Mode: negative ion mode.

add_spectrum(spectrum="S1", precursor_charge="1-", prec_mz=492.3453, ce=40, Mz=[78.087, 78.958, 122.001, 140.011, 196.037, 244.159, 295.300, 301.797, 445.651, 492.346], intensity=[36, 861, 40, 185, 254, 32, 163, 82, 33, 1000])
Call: Ion formula C25H51NO6P-; adduct and structure open. Observed at 208 s.

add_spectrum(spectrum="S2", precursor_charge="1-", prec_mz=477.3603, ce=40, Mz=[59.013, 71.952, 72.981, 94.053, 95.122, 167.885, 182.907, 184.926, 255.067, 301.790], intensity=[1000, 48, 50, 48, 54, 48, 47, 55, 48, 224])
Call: Ion formula probably C29H49O5-. A better scan would help confirm this. Observed at 208 s.

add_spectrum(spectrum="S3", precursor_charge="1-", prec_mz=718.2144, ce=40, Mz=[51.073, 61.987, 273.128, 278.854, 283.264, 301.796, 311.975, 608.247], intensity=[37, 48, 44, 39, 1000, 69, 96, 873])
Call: Tentative formulas, best first: C29H40N3O16S-, score 0.66. If right, neutral C29H41N3O16S, [M-H]-. Observed at 208 s.

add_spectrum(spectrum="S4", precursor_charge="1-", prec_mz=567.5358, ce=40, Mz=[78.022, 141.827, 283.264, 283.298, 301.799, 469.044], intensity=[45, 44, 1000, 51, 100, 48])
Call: Ion formula probably C36H71O4-. Observed at 209 s.
Peak formulas, by exact mass: 283.264: C18H35O2-

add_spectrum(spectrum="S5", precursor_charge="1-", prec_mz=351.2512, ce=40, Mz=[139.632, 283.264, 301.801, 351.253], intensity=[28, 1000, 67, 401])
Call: Ion formula probably C19H36NaO4-. This ion alone may not settle the call. Observed at 209 s.
Peak formulas, by exact mass: 283.264: C18H35O2- | 351.253: C19H36NaO4- precursor

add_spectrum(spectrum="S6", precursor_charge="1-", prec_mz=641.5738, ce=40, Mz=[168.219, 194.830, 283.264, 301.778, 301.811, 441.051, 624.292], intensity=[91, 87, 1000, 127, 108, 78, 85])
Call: Ion formula probably C39H77O6-. Observed at 210 s.
Peak formulas, by exact mass: 283.264: C18H35O2-

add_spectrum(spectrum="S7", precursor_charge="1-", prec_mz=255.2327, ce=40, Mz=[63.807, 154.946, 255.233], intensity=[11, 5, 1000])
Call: Ion formula probably C16H31O2-. A better scan would help confirm this. Observed at 210 s.

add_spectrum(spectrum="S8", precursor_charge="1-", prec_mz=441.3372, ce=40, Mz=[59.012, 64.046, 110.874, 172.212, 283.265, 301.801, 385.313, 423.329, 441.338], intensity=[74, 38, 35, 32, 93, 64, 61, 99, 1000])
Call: Ion formula probably C29H45O3-. A better scan would help confirm this. Observed at 211 s.

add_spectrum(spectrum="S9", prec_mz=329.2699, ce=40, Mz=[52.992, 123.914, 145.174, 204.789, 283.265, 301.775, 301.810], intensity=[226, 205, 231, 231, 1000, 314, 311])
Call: Ion formula C19H37O4-; adduct and structure open. Much of the strong signal is not assigned to this ion. Observed at 211 s.

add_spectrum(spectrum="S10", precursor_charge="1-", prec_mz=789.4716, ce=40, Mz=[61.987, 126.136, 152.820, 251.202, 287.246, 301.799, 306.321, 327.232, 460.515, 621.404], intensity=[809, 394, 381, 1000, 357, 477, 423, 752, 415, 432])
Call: Ion formula probably C44H70O10P-. Much of the strong signal is not assigned to this ion. Observed at 212 s.

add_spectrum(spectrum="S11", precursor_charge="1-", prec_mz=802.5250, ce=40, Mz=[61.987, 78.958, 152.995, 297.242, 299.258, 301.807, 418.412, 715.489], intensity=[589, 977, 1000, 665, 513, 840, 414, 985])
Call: Ion formula probably C42H77NO11P-. Observed at 213 s.

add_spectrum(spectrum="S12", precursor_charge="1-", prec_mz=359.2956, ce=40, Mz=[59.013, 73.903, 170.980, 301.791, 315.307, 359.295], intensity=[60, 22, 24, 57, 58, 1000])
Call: Ion formula probably C24H39O2-. Observed at 215 s.

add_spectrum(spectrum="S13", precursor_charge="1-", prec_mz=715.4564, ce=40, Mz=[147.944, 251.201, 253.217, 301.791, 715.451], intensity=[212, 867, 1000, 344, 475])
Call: Ion C38H68O10P-, likely [M-H]- of C38H69O10P; structure open. Observed at 216 s.
Peak formulas, by exact mass: 251.201: C16H27O2- | 253.217: C16H29O2- | 715.451: C38H68O10P- precursor

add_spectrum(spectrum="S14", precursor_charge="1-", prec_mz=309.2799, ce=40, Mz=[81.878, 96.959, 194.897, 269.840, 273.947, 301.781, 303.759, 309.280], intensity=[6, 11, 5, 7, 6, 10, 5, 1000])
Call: Ion formula probably C20H37O2-. Observed at 216 s.

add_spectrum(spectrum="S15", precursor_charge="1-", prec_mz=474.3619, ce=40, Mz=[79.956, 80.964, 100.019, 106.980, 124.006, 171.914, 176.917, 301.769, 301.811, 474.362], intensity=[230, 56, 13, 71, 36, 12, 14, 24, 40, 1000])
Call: Ion formula probably C26H52NO4S-. Observed at 218 s.

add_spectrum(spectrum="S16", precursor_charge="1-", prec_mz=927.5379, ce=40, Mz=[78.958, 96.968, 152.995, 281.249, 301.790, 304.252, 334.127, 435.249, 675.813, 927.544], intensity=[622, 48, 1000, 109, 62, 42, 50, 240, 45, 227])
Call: [M-H]- of C45H86O15P2; a weak lead is CCCCCCCCC=CCCCCCCCC(=O)OCC(O)COP(=O)(O)OCC(O)COP(=O)(O)OCC(O)COC(=O)CCCCCCCC=CCCCCCCCC or something close to it. Observed at 218 s.
Possible structures for C45H86O15P2 [M-H]- (probability): CCCCCCCCC=CCCCCCCCC(=O)OCC(O)COP(=O)(O)OCC(O)COP(=O)(O)OCC(O)COC(=O)CCCCCCCC=CCCCCCCCC: 0.53 | something else: 0.47
Peak formulas, by exact mass: 152.995: C3H6O5P- | 281.249: C18H33O2- | 927.544: C45H85O15P2- precursor

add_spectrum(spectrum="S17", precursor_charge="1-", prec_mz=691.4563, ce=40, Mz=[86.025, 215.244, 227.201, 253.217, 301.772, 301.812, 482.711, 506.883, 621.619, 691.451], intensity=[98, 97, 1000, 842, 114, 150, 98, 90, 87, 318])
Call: Ion C36H68O10P-, likely [M-H]- of C36H69O10P; structure open. Likely class: Glycerophospholipids. A better scan would help confirm this. Observed at 219 s.
Peak formulas, by exact mass: 227.201: C14H27O2- | 253.217: C16H29O2- | 691.451: C36H68O10P- precursor

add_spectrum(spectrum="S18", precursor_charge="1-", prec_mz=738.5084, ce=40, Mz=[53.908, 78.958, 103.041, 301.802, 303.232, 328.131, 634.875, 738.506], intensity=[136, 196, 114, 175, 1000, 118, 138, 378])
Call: Ion C41H73NO8P-, likely [M-H]- of C41H74NO8P; structure open. Likely class: Glycerophospholipids. Observed at 219 s.
Possible structures for C41H74NO8P [M-H]- (probability): CCCCCC=CCC=CCC=CCC=CCCCC(=O)OCC(O)COP(=O)(O)OCCNC(=O)CCCCCCCCCCCCCCC: 0.13 | something else: 0.87
Peak formulas, by exact mass: 303.232: C20H31O2- | 328.131: C15H23NO5P- | 738.506: C41H73NO8P- precursor

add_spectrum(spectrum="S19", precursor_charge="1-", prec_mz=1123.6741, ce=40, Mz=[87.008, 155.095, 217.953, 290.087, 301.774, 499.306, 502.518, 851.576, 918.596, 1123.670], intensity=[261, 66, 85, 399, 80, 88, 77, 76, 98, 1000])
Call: Ion formula probably C55H99N2O21-. A better scan would help confirm this. Observed at 220 s.
Possible structures for C55H100N2O21 [M-H]- (probability): GM3 d18:1/14:0, CCCCCCCCCCCCCC=CC(O)C(COC1OC(CO)C(OC2OC(CO)C(O)C(OC3(C(=O)O)CC(O)C(NC(C)=O)C(C(O)C(O)CO)O3)C2O)C(O)C1O)NC(=O)CCCCCCCCCCCCC: 0.24 | GM3 d20:1/12:0, CCCCCCCCCCCCCCCC=CC(O)C(COC1OC(CO)C(OC2OC(CO)C(O)C(OC3(C(=O)O)CC(O)C(NC(C)=O)C(C(O)C(O)CO)O3)C2O)C(O)C1O)NC(=O)CCCCCCCCCCC: 0.10 | GM3 d18:0/14:1, CCCCC=CCCCCCCCC(=O)NC(COC1OC(CO)C(OC2OC(CO)C(O)C(OC3(C(=O)O)CC(O)C(NC(C)=O)C(C(O)C(O)CO)O3)C2O)C(O)C1O)C(O)CCCCCCCCCCCCCCC: 0.05 | something else: 0.61
Peak formulas, by exact mass: 87.008: C3H3O3- | 290.087: C11H16NO8- | 499.306: C30H43O6- | 851.576: C47H81NO12-• | 918.596: C44H88NO18- | 1123.670: C55H99N2O21- precursor

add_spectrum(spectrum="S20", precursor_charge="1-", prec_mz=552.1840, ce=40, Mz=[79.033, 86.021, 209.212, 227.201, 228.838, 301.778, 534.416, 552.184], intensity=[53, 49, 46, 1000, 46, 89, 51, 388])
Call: Tentative formulas, best first: C24H30N3O12-, score 0.21. Observed at 222 s.

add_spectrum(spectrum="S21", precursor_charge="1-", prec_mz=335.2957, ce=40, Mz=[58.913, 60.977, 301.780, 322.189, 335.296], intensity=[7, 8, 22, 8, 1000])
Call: Ion formula probably C22H39O2-. Observed at 224 s.

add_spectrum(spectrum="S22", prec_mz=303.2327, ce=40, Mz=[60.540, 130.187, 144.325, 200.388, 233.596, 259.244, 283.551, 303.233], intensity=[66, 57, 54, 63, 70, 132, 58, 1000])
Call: Ion formula C20H31O2-; adduct and structure open. A better scan would help confirm this. Observed at 224 s.

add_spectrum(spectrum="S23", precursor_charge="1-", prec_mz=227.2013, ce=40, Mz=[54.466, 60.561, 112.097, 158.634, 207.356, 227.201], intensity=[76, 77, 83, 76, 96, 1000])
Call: Ion formula probably C14H27O2-. Possibly formed in the source. Observed at 225 s.

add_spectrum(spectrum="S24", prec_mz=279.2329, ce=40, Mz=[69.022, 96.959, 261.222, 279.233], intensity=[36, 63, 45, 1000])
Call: Ion formula probably C18H31O2-. Possibly formed in the source. Observed at 226 s.

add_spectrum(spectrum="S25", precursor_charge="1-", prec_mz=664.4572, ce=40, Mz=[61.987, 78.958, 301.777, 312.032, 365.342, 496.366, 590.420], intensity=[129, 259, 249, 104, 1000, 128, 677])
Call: Ion formula probably C34H67NO9P-. Likely class: Glycerophospholipids. Observed at 226 s.
Peak formulas, by exact mass: 365.342: C24H45O2- | 590.420: C31H61NO7P-

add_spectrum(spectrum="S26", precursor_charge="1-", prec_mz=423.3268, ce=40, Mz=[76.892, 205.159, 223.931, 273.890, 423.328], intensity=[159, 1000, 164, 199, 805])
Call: Ion C29H43O2-, likely [M-H]- of C29H44O2; structure open. Observed at 226 s.
Possible structures for C29H44O2 [M-H]- (probability): Antioxidant 702, CC(C)(C)c1cc(Cc2cc(C(C)(C)C)c(O)c(C(C)(C)C)c2)cc(C(C)(C)C)c1O: 0.27 | something else: 0.73
Peak formulas, by exact mass: 205.159: C14H21O- | 423.328: C29H43O2- precursor

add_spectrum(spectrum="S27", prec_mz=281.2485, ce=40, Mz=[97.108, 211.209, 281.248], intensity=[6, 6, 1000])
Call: Ion formula probably C18H33O2-. A better scan would help confirm this. Observed at 226 s.

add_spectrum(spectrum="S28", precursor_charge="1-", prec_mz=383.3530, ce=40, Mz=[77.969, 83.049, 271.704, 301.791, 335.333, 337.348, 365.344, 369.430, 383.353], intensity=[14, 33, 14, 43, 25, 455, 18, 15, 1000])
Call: Ion formula C24H47O3-; adduct and structure open. Likely class: Fatty Acyls. A better scan would help confirm this. Observed at 227 s.
Peak formulas, by exact mass: 83.049: C5H7O- | 337.348: C23H45O- | 383.353: C24H47O3- precursor

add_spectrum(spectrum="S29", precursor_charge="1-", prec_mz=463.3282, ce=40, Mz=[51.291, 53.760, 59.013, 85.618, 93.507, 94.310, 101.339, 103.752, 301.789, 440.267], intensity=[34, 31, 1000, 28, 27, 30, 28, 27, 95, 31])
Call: Ion formula probably C24H47O8-. Observed at 227 s.

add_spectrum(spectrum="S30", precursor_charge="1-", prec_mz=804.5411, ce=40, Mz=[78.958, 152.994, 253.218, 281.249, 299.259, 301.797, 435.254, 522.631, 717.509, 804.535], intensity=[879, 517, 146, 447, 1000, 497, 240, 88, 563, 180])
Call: [M-H]- of PS 36:1;O, C42H80NO11P. Observed at 227 s.

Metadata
Species: Homo sapiens; Rickettsia parkeri
Acquired on: Thermo Q Exactive HF hybrid Orbitrap
Study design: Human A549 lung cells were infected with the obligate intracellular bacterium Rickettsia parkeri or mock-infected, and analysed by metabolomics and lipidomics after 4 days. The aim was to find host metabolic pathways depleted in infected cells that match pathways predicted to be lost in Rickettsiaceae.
Treatment: Rickettsia parkeri infection
Time: 4 days
Material: A549 cells
Strain: A549
Data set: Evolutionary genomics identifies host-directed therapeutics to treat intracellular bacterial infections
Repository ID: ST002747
